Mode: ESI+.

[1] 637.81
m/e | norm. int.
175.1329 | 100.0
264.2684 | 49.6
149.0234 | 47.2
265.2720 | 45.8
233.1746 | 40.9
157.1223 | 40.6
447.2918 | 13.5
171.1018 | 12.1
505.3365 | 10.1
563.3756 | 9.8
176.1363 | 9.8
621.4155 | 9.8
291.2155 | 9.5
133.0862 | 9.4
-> Not annotated. Elutes at 49.1 min.

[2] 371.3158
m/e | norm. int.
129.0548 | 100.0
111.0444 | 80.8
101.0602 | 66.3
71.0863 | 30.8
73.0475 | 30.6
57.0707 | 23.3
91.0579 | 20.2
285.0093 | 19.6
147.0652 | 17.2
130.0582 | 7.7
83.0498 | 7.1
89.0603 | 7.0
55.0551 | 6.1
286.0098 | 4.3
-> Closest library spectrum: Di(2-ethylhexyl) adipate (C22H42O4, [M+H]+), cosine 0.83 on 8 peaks; too weak to name it. Low-mass fragments fit 129.0548 C6H9O3+, 111.0444 C6H7O2+, 101.0602 C5H9O2+, 89.0603 C4H9O2+, 83.0498 C5H7O+, 71.0863 C5H11+, 55.0551 C4H7+. Elutes at 49.1 min.

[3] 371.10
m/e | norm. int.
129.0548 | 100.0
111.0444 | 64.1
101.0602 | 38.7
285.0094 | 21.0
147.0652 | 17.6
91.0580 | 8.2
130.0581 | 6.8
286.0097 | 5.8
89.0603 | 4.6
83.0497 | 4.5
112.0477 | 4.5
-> Low-mass fragments fit 129.0548 C6H9O3+, 111.0444 C6H7O2+, 101.0602 C5H9O2+. Elutes at 49.1 min.

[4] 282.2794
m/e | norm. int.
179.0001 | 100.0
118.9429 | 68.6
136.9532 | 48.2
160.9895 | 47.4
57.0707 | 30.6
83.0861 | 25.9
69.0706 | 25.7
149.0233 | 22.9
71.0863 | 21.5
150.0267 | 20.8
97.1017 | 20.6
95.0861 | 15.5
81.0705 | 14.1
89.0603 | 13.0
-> Low-mass fragments fit 97.1017 C7H13+, 95.0861 C7H11+, 83.0861 C6H11+, 81.0705 C6H9+, 71.0863 C5H11+, 69.0706 C5H9+. Elutes at 49.1 min.

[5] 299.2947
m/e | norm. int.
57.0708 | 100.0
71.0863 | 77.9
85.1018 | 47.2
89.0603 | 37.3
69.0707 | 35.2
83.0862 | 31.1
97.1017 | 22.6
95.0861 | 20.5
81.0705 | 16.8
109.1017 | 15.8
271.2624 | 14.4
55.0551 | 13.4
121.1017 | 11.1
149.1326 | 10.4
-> Low-mass fragments fit 97.1017 C7H13+, 95.0861 C7H11+, 89.0603 C4H9O2+, 85.1018 C6H13+, 83.0862 C6H11+, 81.0705 C6H9+, 71.0863 C5H11+, 69.0707 C5H9+. Possible markers: 89.0603 (polyethylene glycol unit). Elutes at 49.1 min.

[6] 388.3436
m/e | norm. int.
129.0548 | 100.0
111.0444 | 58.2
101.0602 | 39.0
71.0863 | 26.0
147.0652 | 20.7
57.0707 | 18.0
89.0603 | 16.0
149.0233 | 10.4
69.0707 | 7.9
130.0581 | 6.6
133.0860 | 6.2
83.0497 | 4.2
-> Low-mass fragments fit 129.0548 C6H9O3+, 111.0444 C6H7O2+, 101.0602 C5H9O2+, 89.0603 C4H9O2+, 71.0863 C5H11+, 69.0707 C5H9+. Possible markers: 89.0603 (polyethylene glycol unit). Elutes at 49.1 min.

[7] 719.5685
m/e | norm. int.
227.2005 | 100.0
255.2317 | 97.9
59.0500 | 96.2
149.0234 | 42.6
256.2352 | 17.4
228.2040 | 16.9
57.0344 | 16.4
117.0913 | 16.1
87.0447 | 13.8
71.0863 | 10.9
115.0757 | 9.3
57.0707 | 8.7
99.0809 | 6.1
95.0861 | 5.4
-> Low-mass fragments fit 117.0913 C6H13O2+, 115.0757 C6H11O2+, 99.0809 C6H11O+, 95.0861 C7H11+, 87.0447 C4H7O2+, 71.0863 C5H11+, 59.0500 C3H7O+. Elutes at 49.2 min.

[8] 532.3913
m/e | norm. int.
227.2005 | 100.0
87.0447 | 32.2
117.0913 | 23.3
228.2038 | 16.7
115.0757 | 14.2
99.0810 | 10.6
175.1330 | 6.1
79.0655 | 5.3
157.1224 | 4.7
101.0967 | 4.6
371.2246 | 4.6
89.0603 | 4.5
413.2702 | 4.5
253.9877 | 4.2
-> Low-mass fragments fit 117.0913 C6H13O2+, 115.0757 C6H11O2+, 99.0810 C6H11O+, 87.0447 C4H7O2+. Elutes at 49.2 min.

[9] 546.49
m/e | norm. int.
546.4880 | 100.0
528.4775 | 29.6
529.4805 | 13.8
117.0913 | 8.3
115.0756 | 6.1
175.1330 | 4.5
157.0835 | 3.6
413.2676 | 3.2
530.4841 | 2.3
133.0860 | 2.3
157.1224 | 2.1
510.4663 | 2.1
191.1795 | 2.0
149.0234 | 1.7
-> Low-mass fragments fit 117.0913 C6H13O2+, 115.0756 C6H11O2+. Elutes at 49.2 min.

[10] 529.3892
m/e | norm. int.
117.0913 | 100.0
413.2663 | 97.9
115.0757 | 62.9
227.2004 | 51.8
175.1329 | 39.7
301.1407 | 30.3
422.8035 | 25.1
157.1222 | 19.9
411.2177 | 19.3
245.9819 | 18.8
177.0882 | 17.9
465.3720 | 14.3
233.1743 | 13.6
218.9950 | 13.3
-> Low-mass fragments fit 117.0913 C6H13O2+, 115.0757 C6H11O2+. Elutes at 49.2 min.

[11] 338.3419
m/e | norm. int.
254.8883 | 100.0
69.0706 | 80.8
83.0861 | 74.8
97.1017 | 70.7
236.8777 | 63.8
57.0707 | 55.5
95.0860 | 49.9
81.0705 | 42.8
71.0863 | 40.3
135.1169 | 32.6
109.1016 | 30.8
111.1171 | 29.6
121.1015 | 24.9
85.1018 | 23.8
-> Low-mass fragments fit 121.1015 C9H13+, 111.1171 C8H15+, 109.1016 C8H13+, 97.1017 C7H13+, 95.0860 C7H11+, 85.1018 C6H13+, 83.0861 C6H11+, 81.0705 C6H9+, 71.0863 C5H11+, 69.0706 C5H9+, 57.0707 C4H9+. Elutes at 49.2 min.

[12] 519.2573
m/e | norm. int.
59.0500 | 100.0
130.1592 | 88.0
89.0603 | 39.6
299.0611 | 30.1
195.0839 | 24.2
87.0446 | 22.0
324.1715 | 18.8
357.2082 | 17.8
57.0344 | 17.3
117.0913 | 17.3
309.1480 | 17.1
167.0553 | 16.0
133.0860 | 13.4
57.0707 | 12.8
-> Low-mass fragments fit 130.1592 C8H20N+, 117.0913 C6H13O2+, 89.0603 C4H9O2+, 87.0446 C4H7O2+, 59.0500 C3H7O+. Possible markers: 89.0603 (polyethylene glycol unit). Elutes at 49.2 min.

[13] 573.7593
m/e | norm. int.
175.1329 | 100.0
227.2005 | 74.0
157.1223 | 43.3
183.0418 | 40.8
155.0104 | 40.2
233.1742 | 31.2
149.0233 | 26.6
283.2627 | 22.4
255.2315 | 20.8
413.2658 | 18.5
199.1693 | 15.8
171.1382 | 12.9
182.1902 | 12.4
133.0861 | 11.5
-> No confident match or formula. Elutes at 49.2 min.

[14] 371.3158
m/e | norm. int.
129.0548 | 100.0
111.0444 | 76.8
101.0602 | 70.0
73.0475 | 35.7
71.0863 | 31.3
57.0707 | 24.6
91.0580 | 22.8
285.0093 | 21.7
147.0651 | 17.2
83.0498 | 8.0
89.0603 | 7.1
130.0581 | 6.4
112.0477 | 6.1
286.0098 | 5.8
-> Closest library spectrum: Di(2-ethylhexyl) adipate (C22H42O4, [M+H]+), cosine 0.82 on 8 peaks; too weak to name it. Low-mass fragments fit 129.0548 C6H9O3+, 111.0444 C6H7O2+, 101.0602 C5H9O2+, 89.0603 C4H9O2+, 83.0498 C5H7O+, 71.0863 C5H11+. Elutes at 49.3 min.

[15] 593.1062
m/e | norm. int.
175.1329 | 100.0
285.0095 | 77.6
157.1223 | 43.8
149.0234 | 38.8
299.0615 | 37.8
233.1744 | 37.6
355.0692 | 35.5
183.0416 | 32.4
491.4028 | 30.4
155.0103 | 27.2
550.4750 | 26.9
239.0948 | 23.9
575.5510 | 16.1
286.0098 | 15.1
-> Likely siloxane background ion. This scan alone may not settle the call. Elutes at 49.3 min.

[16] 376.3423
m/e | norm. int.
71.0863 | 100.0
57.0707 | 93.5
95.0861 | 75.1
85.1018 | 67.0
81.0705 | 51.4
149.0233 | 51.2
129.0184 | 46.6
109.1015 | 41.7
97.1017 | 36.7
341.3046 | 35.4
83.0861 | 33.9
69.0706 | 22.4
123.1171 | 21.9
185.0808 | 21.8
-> Low-mass fragments fit 123.1171 C9H15+, 109.1015 C8H13+, 97.1017 C7H13+, 95.0861 C7H11+, 85.1018 C6H13+, 83.0861 C6H11+, 81.0705 C6H9+, 71.0863 C5H11+, 69.0706 C5H9+. Elutes at 49.3 min.

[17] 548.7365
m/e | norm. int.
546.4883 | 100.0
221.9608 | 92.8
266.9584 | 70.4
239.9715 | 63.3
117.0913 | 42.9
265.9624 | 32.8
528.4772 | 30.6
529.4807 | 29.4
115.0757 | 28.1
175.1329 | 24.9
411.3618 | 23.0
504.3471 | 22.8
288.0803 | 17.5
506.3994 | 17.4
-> Low-mass fragments fit 117.0913 C6H13O2+, 115.0757 C6H11O2+. Elutes at 49.3 min.

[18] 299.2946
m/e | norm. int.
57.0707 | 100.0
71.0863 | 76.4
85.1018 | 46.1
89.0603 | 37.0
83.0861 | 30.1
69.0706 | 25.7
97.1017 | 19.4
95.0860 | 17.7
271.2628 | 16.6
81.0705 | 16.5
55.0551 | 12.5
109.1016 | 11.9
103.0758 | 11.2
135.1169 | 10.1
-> Low-mass fragments fit 103.0758 C5H11O2+, 97.1017 C7H13+, 95.0860 C7H11+, 89.0603 C4H9O2+, 85.1018 C6H13+, 83.0861 C6H11+, 81.0705 C6H9+, 71.0863 C5H11+, 69.0706 C5H9+. Possible markers: 89.0603 (polyethylene glycol unit). Elutes at 49.3 min.

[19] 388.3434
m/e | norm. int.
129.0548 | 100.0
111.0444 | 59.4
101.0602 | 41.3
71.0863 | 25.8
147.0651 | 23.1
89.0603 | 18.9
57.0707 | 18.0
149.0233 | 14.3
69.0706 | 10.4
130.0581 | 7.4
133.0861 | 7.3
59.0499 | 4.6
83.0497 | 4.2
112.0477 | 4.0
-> Low-mass fragments fit 129.0548 C6H9O3+, 111.0444 C6H7O2+, 101.0602 C5H9O2+, 89.0603 C4H9O2+, 71.0863 C5H11+, 69.0706 C5H9+, 57.0707 C4H9+. Possible markers: 89.0603 (polyethylene glycol unit). Elutes at 49.3 min.

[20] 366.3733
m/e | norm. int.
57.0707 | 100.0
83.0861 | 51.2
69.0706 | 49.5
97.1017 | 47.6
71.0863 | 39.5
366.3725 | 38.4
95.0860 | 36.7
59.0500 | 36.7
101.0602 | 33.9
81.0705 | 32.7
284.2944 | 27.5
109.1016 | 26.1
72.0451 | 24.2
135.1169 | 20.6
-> Low-mass fragments fit 109.1016 C8H13+, 101.0602 C5H9O2+, 97.1017 C7H13+, 95.0860 C7H11+, 83.0861 C6H11+, 81.0705 C6H9+, 72.0451 C3H6NO+, 71.0863 C5H11+, 69.0706 C5H9+, 59.0500 C3H7O+. Elutes at 49.3 min.

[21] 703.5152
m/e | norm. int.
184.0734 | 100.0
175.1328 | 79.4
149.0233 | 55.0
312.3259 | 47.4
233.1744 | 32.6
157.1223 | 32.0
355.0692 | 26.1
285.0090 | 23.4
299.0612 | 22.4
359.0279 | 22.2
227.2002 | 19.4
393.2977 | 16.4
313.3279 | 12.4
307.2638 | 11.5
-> Likely siloxane background ion. This scan alone may not settle the call. Elutes at 49.3 min.

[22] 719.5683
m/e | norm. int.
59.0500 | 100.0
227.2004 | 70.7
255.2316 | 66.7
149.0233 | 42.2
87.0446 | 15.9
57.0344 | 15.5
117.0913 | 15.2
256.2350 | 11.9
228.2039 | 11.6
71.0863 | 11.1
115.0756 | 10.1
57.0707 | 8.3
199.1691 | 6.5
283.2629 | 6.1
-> Low-mass fragments fit 117.0913 C6H13O2+, 115.0756 C6H11O2+, 87.0446 C4H7O2+, 71.0863 C5H11+, 59.0500 C3H7O+, 57.0707 C4H9+. Elutes at 49.4 min.

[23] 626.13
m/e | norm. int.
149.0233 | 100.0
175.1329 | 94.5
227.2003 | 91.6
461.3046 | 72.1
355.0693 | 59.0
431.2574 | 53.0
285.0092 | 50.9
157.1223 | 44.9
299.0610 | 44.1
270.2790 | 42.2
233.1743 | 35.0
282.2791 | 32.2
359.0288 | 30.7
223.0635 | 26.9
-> Likely siloxane background ion. This scan alone may not settle the call. Elutes at 49.4 min.

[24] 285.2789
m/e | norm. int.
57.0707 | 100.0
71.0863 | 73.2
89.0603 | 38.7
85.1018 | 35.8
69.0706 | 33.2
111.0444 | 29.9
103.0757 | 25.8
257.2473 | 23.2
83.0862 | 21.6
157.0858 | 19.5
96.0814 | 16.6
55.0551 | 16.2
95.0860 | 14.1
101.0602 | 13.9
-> Low-mass fragments fit 103.0757 C5H11O2+, 101.0602 C5H9O2+, 89.0603 C4H9O2+, 85.1018 C6H13+, 83.0862 C6H11+, 71.0863 C5H11+, 69.0706 C5H9+. Possible markers: 89.0603 (polyethylene glycol unit). Elutes at 49.4 min.

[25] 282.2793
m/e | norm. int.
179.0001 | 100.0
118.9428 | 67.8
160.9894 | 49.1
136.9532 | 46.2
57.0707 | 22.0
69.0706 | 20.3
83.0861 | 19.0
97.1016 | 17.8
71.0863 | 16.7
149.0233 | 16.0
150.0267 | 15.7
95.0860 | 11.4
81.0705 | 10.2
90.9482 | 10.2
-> Low-mass fragments fit 97.1016 C7H13+, 95.0860 C7H11+, 83.0861 C6H11+, 81.0705 C6H9+, 71.0863 C5H11+, 69.0706 C5H9+, 57.0707 C4H9+. Elutes at 49.4 min.

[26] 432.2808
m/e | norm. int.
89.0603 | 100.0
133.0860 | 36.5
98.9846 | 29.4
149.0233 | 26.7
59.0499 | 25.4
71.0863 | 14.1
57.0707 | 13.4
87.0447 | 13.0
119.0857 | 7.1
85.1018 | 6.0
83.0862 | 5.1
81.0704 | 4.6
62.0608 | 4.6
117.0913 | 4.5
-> Low-mass fragments fit 119.0857 C9H11+, 89.0603 C4H9O2+, 87.0447 C4H7O2+, 85.1018 C6H13+, 83.0862 C6H11+, 71.0863 C5H11+, 59.0499 C3H7O+, 57.0707 C4H9+. Possible markers: 89.0603 (polyethylene glycol unit). Elutes at 49.4 min.

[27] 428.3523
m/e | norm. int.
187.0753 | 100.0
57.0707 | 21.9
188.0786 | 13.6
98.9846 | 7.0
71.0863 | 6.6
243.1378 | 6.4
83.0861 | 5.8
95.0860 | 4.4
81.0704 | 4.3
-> Low-mass fragments fit 83.0861 C6H11+, 71.0863 C5H11+, 57.0707 C4H9+. Elutes at 49.4 min.

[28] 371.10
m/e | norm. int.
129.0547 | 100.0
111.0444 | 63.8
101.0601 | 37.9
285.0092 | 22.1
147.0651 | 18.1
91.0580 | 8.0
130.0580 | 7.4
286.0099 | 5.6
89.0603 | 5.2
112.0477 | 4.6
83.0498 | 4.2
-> Low-mass fragments fit 111.0444 C6H7O2+, 101.0601 C5H9O2+, 89.0603 C4H9O2+. Elutes at 49.5 min.

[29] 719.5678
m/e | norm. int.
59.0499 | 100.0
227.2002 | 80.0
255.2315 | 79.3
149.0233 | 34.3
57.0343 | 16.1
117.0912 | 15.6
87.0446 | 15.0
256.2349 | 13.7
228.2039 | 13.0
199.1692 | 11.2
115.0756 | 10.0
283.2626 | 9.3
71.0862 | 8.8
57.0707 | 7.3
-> Low-mass fragments fit 117.0912 C6H13O2+, 115.0756 C6H11O2+, 87.0446 C4H7O2+, 71.0862 C5H11+, 59.0499 C3H7O+, 57.0707 C4H9+, 57.0343 C3H5O+. Elutes at 49.5 min.

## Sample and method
Sample origin: Theonella swinhoei
Instrument: Q Exactive
Material: whole sponge
Strain: yellow chemotype
Study: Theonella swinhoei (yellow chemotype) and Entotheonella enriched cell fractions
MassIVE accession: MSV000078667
